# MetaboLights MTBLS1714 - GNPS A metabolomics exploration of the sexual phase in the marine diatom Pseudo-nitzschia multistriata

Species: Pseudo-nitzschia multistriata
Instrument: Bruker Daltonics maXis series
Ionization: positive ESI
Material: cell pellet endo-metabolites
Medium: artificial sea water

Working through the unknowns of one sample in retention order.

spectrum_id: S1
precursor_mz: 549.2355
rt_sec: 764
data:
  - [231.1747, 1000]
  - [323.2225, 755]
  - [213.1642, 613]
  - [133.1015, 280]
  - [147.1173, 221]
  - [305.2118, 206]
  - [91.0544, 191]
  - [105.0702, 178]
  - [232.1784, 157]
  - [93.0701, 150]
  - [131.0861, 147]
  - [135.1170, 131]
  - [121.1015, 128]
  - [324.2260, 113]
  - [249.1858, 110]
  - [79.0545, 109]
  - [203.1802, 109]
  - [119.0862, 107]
A weak lead: SQMG 16:4, C25H40O11S, [M+H]+. (p = 0.68).
Peak assignments: 79.0545 = C6H7+; 91.0544 = C7H7+; 93.0701 = C7H9+; 105.0702 = C8H9+; 119.0862 = C9H11+; 121.1015 = C9H13+; 131.0861 = C10H11+; 133.1015 = C10H13+; 135.1170 = C10H15+; 147.1173 = C11H15+; 203.1802 = C15H23+; 213.1642 = C16H21+; 231.1747 = C16H23O+; 249.1858 = C16H25O2+; 305.2118 = C19H29O3+; 323.2225 = C19H31O4+

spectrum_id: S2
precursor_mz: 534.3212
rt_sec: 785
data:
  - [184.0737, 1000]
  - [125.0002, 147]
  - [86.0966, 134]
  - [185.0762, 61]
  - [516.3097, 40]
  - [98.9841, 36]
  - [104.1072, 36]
Probably PC 18:2, C26H48NO8P, as [M+H]+. (p = 0.72).
Peak assignments: 86.0966 = C5H12N+; 125.0002 = C2H6O4P+; 184.0737 = C5H15NO4P+; 516.3097 = C26H47NO7P+ (H2O lost)

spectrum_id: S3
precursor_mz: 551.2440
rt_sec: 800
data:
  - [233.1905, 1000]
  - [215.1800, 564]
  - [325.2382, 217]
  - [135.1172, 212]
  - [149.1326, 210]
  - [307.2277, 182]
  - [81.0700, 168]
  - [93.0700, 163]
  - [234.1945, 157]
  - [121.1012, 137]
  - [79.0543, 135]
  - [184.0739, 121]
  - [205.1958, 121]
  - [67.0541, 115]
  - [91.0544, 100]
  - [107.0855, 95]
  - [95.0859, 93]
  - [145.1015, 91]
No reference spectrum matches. Tentative formulas, best first: C23H39N2O13+, score 0.25. Small ions: 149.1326 C11H17+, 145.1015 C11H13+, 135.1172 C10H15+, 121.1012 C9H13+, 107.0855 C8H11+, 95.0859 C7H11+, 93.0700 C7H9+, 91.0544 C7H7+, 81.0700 C6H9+, 79.0543 C6H7+, 67.0541 C5H7+.

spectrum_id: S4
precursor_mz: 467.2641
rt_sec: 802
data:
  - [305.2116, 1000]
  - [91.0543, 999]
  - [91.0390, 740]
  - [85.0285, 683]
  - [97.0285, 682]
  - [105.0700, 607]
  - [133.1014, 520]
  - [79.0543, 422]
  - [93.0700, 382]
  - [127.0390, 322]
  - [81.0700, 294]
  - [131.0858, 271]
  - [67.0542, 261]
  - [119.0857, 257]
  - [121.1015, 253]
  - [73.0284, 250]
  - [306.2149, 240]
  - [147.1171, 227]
Probably MGMG 16:4, C25H40O9, as [M+H-H2O]+. (p = 0.79).
Peak assignments: 67.0542 = C5H7+; 73.0284 = C3H5O2+; 79.0543 = C6H7+; 81.0700 = C6H9+; 85.0285 = C4H5O2+; 91.0390 = C3H7O3+; 91.0543 = C7H7+; 93.0700 = C7H9+; 97.0285 = C5H5O2+; 105.0700 = C8H9+; 119.0857 = C9H11+; 121.1015 = C9H13+; 127.0390 = C6H7O3+; 131.0858 = C10H11+; 133.1014 = C10H13+; 147.1171 = C11H15+; 305.2116 = C19H29O3+ (C6H10O5 lost)

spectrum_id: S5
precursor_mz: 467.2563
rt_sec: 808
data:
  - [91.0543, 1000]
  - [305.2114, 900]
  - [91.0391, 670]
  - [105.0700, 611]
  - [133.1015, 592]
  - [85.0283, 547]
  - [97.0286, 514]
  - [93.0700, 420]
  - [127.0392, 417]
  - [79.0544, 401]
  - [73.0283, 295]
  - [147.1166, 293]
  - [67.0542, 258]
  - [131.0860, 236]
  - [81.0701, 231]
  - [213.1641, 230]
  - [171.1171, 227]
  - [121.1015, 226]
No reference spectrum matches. Tentative formulas, best first: C25H40O6P+, score 0.46. Small ions: 171.1171 C13H15+, 147.1166 C11H15+, 133.1015 C10H13+, 131.0860 C10H11+, 127.0392 C6H7O3+, 121.1015 C9H13+, 105.0700 C8H9+, 97.0286 C5H5O2+, 93.0700 C7H9+, 91.0543 C7H7+, 91.0391 C3H7O3+, 85.0283 C4H5O2+, 81.0701 C6H9+, 79.0544 C6H7+, 73.0283 C3H5O2+, 67.0542 C5H7+. Often a marker: 91.0543 (benzyl or tropylium); isomers are possible.

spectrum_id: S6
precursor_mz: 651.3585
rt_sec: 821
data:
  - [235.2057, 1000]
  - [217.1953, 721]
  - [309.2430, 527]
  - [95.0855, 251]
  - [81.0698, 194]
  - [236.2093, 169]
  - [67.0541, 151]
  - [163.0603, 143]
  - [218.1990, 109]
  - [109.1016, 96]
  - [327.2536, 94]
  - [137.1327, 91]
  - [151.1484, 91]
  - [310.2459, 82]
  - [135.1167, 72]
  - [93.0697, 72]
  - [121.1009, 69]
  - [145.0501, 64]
Tentative composition C31H55O14+.
Peak assignments: 67.0541 = C5H7+; 81.0698 = C6H9+; 93.0697 = C7H9+; 95.0855 = C7H11+; 109.1016 = C8H13+; 121.1009 = C9H13+; 135.1167 = C10H15+; 137.1327 = C10H17+; 145.0501 = C6H9O4+; 151.1484 = C11H19+; 163.0603 = C6H11O5+; 217.1953 = C16H25+; 235.2057 = C16H27O+; 309.2430 = C19H33O3+; 327.2536 = C19H35O4+

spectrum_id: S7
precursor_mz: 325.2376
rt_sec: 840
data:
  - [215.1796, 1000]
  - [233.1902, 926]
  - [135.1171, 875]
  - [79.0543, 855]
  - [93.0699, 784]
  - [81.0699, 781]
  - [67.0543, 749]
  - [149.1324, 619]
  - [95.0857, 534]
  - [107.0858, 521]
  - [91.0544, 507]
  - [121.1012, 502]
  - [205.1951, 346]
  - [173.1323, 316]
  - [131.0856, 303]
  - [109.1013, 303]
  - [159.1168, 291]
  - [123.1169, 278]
Probably MG 16:3, C19H32O4, as [M+H]+. (p = 0.87).
Peak assignments: 67.0543 = C5H7+; 79.0543 = C6H7+; 81.0699 = C6H9+; 91.0544 = C7H7+; 93.0699 = C7H9+; 95.0857 = C7H11+; 107.0858 = C8H11+; 109.1013 = C8H13+; 121.1012 = C9H13+; 123.1169 = C9H15+; 131.0856 = C10H11+ (C9H22O4 lost); 135.1171 = C10H15+ (C9H18O4 lost); 149.1324 = C11H17+ (C8H16O4 lost); 159.1168 = C12H15+ (C7H18O4 lost); 173.1323 = C13H17+ (C6H16O4 lost); 205.1951 = C15H25+ (C4H8O4 lost); 215.1796 = C16H23+ (C3H10O4 lost); 233.1902 = C16H25O+ (C3H8O3 lost)

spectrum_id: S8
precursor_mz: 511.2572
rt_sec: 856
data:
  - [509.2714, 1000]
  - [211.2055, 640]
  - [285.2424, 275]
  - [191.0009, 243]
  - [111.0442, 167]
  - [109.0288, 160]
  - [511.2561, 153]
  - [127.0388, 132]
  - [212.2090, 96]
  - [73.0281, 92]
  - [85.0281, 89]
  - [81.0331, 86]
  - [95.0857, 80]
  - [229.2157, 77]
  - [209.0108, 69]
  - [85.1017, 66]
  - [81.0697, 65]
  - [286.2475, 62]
Composition C23H43O10S+; not identified further. This ion alone may not settle the call. (p = 0.95).
Peak assignments: 73.0281 = C3H5O2+; 81.0331 = C5H5O+; 81.0697 = C6H9+; 85.0281 = C4H5O2+; 85.1017 = C6H13+; 95.0857 = C7H11+; 109.0288 = C6H5O2+; 111.0442 = C6H7O2+; 127.0388 = C6H7O3+; 191.0009 = C6H7O5S+; 209.0108 = C6H9O6S+; 211.2055 = C14H27O+; 229.2157 = C14H29O2+; 285.2424 = C17H33O3+; 511.2561 = C23H43O10S+ (precursor)

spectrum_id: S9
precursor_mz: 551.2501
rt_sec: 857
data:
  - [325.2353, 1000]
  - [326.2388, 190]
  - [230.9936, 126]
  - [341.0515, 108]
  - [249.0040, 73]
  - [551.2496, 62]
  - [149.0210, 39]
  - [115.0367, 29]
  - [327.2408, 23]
Probably SQMG 14:0, C23H44O11S, as [M+Na]+. (p = 0.79).
Peak assignments: 325.2353 = C17H34NaO4+; 341.0515 = C9H18NaO10S+; 551.2496 = C23H44NaO11S+ (precursor)

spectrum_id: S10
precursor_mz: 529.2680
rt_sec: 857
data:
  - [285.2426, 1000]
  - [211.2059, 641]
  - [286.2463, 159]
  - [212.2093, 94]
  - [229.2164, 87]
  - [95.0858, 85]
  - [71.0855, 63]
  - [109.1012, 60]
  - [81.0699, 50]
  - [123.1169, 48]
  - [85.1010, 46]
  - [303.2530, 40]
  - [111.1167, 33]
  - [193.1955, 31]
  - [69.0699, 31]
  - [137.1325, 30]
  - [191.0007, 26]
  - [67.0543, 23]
A weak lead: SQMG 14:0, C23H44O11S, [M+H]+. (p = 0.66).
Peak assignments: 71.0855 = C5H11+; 81.0699 = C6H9+; 85.1010 = C6H13+; 95.0858 = C7H11+; 109.1012 = C8H13+; 123.1169 = C9H15+; 211.2059 = C14H27O+; 229.2164 = C14H29O2+; 285.2426 = C17H33O3+; 303.2530 = C17H35O4+

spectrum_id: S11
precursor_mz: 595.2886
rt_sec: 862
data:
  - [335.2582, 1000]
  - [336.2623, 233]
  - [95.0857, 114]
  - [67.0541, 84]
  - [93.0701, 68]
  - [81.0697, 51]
A weak lead: LPI 18:3, C27H47O12P, [M+H]+. (p = 0.64).
Peak assignments: 67.0541 = C5H7+; 81.0697 = C6H9+; 93.0701 = C7H9+; 95.0857 = C7H11+; 335.2582 = C21H35O3+

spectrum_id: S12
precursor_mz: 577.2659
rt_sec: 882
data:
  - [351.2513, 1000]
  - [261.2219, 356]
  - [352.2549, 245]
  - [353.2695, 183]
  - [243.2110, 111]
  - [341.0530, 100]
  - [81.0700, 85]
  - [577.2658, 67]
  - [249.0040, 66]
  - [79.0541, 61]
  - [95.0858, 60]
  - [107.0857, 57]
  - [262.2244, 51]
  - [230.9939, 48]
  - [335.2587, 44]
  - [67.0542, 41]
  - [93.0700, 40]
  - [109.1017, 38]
A weak lead: SQMG 16:1, C25H46O11S, [M+Na]+. (p = 0.54).
Peak assignments: 67.0542 = C5H7+; 79.0541 = C6H7+; 81.0700 = C6H9+; 95.0858 = C7H11+; 107.0857 = C8H11+; 230.9939 = C6H8NaO6S+; 243.2110 = C18H27+; 261.2219 = C18H29O+; 335.2587 = C21H35O3+; 351.2513 = C19H36NaO4+; 353.2695 = C21H37O4+; 577.2658 = C25H46NaO11S+ (precursor)

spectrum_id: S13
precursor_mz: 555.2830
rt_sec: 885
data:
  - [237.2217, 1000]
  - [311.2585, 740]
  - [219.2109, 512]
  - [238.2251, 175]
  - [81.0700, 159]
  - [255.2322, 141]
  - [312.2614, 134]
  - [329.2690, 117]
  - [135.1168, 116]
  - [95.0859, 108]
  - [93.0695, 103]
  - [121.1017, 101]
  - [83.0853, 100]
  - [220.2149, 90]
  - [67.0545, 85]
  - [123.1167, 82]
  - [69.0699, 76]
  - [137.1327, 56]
C25H47O11S+; most likely C25H46O11S as [M+H]+. No structure assigned. (p = 0.85).
Peak assignments: 67.0545 = C5H7+; 69.0699 = C5H9+; 81.0700 = C6H9+; 83.0853 = C6H11+; 93.0695 = C7H9+; 95.0859 = C7H11+; 121.1017 = C9H13+; 123.1167 = C9H15+; 135.1168 = C10H15+; 137.1327 = C10H17+; 219.2109 = C16H27+; 237.2217 = C16H29O+; 255.2322 = C16H31O2+; 311.2585 = C19H35O3+; 329.2690 = C19H37O4+

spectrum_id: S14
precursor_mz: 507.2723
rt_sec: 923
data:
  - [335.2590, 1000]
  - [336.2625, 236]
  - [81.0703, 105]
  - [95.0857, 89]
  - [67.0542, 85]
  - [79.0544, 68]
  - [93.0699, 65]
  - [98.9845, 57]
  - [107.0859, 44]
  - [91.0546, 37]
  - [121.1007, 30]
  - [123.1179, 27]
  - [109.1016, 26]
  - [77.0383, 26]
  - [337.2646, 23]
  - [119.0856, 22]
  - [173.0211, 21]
Probably LPG 18:3, C24H43O9P, as [M+H]+. (p = 0.73).
Peak assignments: 67.0542 = C5H7+; 79.0544 = C6H7+; 81.0703 = C6H9+; 93.0699 = C7H9+; 95.0857 = C7H11+; 98.9845 = H4O4P+; 107.0859 = C8H11+; 335.2590 = C21H35O3+ (C3H9O6P lost)

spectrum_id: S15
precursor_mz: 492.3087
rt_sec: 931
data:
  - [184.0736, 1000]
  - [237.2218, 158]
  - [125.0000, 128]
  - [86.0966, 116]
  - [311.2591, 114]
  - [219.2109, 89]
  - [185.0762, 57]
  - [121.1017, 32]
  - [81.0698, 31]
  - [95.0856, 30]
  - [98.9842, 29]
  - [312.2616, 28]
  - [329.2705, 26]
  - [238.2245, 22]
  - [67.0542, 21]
C24H47NO7P+; most likely C24H46NO7P as [M+H]+. No structure assigned. Likely class: Glycerophospholipids. (p = 0.84).
Peak assignments: 86.0966 = C5H12N+; 125.0000 = C2H6O4P+; 184.0736 = C5H15NO4P+; 219.2109 = C16H27+; 237.2218 = C16H29O+; 311.2591 = C19H35O3+ (C5H12NO4P lost)

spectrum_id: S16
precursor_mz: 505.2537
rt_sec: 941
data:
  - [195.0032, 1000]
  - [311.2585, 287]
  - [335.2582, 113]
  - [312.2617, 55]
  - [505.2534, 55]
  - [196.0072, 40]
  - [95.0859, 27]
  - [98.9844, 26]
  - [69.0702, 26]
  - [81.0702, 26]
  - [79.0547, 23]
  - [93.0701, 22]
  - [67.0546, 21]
A weak lead: LPG 16:1, C22H43O9P, [M+Na]+. (p = 0.58).
Peak assignments: 195.0032 = C3H9NaO6P+; 311.2585 = C19H35O3+ (C3H8NaO6P lost); 335.2582 = C21H35O3+ (CH8NaO6P lost); 505.2534 = C22H43NaO9P+ (precursor)

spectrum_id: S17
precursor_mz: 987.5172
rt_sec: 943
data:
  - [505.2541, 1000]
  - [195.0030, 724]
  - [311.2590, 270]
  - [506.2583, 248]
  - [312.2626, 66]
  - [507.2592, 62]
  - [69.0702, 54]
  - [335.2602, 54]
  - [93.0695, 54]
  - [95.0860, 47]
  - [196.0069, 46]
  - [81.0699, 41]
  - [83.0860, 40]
Tentative composition C44H86NaO18P2+. Likely class: Glycerophospholipids. (p = 0.83).
Peak assignments: 69.0702 = C5H9+; 81.0699 = C6H9+; 83.0860 = C6H11+; 93.0695 = C7H9+; 95.0860 = C7H11+; 195.0030 = C3H9NaO6P+; 311.2590 = C19H35O3+; 335.2602 = C21H35O3+

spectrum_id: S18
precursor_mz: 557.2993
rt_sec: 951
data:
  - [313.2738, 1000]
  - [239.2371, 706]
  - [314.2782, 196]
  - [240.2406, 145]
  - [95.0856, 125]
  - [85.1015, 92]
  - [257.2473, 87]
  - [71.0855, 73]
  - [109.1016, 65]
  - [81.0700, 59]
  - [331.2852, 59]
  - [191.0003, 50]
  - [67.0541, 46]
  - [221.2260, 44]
A weak lead: SQMG 16:0, C25H48O11S, [M+H]+. (p = 0.65).
Peak assignments: 67.0541 = C5H7+; 71.0855 = C5H11+; 81.0700 = C6H9+; 85.1015 = C6H13+; 95.0856 = C7H11+; 109.1016 = C8H13+; 191.0003 = C6H7O5S+; 221.2260 = C16H29+; 239.2371 = C16H31O+; 257.2473 = C16H33O2+; 313.2738 = C19H37O3+; 331.2852 = C19H39O4+

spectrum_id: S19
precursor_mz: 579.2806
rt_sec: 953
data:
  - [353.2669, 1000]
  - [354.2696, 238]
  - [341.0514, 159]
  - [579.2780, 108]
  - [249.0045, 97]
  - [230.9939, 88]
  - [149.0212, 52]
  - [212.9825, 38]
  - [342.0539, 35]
Probably SQMG 16:0, C25H48O11S, as [M+Na]+. (p = 0.75).
Peak assignments: 230.9939 = C6H8NaO6S+; 341.0514 = C9H18NaO10S+; 353.2669 = C19H38NaO4+; 579.2780 = C25H48NaO11S+ (precursor)

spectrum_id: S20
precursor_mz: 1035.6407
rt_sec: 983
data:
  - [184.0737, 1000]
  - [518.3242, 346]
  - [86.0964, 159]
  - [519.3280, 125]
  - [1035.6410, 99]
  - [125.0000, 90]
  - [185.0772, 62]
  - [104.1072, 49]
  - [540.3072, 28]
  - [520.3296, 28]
Probably LPC 18:3, C26H48NO7P, as [2M+H]+. This ion alone may not settle the call. (p = 0.71).
Peak assignments: 86.0964 = C5H12N+; 104.1072 = C5H14NO+; 125.0000 = C2H6O4P+; 184.0737 = C5H15NO4P+; 518.3242 = C26H49NO7P+; 1035.6410 = C52H97N2O14P2+ (precursor)

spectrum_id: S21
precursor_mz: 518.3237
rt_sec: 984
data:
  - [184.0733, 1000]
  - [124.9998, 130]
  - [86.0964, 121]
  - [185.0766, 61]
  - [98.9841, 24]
C26H49NO7P+; most likely C26H48NO7P as [M+H]+. No structure assigned. Likely class: Glycerophospholipids. (p = 0.77).
Peak assignments: 86.0964 = C5H12N+; 124.9998 = C2H6O4P+; 184.0733 = C5H15NO4P+

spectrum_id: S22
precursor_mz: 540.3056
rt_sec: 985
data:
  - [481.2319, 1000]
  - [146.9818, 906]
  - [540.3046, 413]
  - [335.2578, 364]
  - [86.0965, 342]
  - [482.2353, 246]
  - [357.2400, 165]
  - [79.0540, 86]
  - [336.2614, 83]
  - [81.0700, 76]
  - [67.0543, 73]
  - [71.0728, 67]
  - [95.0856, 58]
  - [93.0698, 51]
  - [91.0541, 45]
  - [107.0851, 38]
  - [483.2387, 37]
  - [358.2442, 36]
A weak lead: LPC 18:3, C26H48NO7P, [M+Na]+. (p = 0.63).
Peak assignments: 67.0543 = C5H7+; 79.0540 = C6H7+; 81.0700 = C6H9+; 86.0965 = C5H12N+; 91.0541 = C7H7+; 93.0698 = C7H9+; 95.0856 = C7H11+; 146.9818 = C2H5NaO4P+; 481.2319 = C23H39NaO7P+ (C3H9N lost); 540.3046 = C26H48NNaO7P+ (precursor)

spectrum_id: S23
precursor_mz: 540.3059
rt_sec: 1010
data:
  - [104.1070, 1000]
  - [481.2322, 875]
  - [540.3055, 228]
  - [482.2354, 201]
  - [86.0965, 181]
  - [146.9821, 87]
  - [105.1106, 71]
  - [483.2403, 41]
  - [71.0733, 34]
C26H48NNaO7P+; most likely C26H48NO7P as [M+Na]+. No structure assigned. Likely class: Glycerophospholipids. (p = 0.99).
Peak assignments: 86.0965 = C5H12N+; 104.1070 = C5H14NO+; 146.9821 = C2H5NaO4P+; 481.2322 = C23H39NaO7P+ (C3H9N lost); 540.3055 = C26H48NNaO7P+ (precursor)

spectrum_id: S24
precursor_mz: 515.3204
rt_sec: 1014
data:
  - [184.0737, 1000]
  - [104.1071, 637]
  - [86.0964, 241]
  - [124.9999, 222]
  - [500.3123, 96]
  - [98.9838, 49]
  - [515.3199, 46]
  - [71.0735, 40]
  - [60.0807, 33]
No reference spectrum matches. No confident formula. Small ions: 104.1071 C5H14NO+, 86.0964 C5H12N+. Often a marker: 104.1071 (choline); isomers are possible.

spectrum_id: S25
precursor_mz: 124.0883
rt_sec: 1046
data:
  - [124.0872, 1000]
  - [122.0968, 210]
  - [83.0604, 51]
Tentative composition C6H10N3+.
